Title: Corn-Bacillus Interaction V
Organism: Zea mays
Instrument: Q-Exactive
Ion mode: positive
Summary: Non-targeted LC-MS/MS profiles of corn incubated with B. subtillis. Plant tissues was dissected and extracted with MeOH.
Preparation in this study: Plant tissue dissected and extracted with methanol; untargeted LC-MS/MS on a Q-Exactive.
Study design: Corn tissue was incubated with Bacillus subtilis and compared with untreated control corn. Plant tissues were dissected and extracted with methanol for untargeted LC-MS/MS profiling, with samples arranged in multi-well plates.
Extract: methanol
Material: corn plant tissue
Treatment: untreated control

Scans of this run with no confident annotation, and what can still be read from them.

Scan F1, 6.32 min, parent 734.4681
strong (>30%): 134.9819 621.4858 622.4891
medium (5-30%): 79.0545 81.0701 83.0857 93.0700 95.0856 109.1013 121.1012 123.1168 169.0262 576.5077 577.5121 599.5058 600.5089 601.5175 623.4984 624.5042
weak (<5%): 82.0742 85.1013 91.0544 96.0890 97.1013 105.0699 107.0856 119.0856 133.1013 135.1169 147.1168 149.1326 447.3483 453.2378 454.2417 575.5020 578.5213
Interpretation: Best ion formula, uncertain: C39H70NNaO8P+. Another ion of the same compound would help confirm this.
Peak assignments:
- 79.0545 C6H7+
- 81.0701 C6H9+
- 83.0857 C6H11+
- 93.0700 C7H9+
- 95.0856 C7H11+
- 97.1013 C7H13+
- 107.0856 C8H11+
- 109.1013 C8H13+
- 121.1012 C9H13+
- 123.1168 C9H15+
- 134.9819 CH5NaO4P+
- 601.5175 C37H70NaO4+

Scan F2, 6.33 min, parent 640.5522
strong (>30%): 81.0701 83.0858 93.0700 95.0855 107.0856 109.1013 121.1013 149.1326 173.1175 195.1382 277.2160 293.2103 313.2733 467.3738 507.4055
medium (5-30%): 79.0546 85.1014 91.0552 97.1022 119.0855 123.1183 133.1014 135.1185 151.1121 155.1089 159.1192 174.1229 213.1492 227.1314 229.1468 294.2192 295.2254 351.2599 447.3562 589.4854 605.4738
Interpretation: Ranked ion formulas (unconfirmed): C38H74NO6+ 0.60. The first would be C38H70O6 as [M+NH4]+. If C38H74NO6+: assigned ions: 467.3738 C28H51O5+, 313.2733 C19H37O3+, 295.2254 C18H31O3+, 293.2103 C18H29O3+, 277.2160 C18H29O2+, 213.1492 C12H21O3+, 195.1382 C12H19O2+, 173.1175 C9H17O3+, 151.1121 C10H15O+, 149.1326 C11H17+, 133.1014 C10H13+, 121.1013 C9H13+, 119.0855 C9H11+, 109.1013 C8H13+, 107.0856 C8H11+, 97.1022 C7H13+, 95.0855 C7H11+, 93.0700 C7H9+, 91.0552 C7H7+, 85.1014 C6H13+, 83.0858 C6H11+, 81.0701 C6H9+, 79.0546 C6H7+. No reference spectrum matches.

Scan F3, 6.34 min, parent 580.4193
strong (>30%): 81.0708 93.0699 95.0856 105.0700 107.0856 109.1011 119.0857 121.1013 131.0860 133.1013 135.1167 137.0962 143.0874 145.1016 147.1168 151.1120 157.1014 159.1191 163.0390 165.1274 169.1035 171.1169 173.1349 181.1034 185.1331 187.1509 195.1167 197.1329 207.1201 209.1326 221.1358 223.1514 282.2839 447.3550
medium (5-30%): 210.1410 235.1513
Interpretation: Small ions: 171.1169 C13H15+, 157.1014 C12H13+, 147.1168 C11H15+, 145.1016 C11H13+, 135.1167 C10H15+, 133.1013 C10H13+, 131.0860 C10H11+, 121.1013 C9H13+, 119.0857 C9H11+, 109.1011 C8H13+, 107.0856 C8H11+, 105.0700 C8H9+, 95.0856 C7H11+, 93.0699 C7H9+, 81.0708 C6H9+. Ranked ion formulas (unconfirmed): C33H58NO7+ 0.45. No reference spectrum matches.
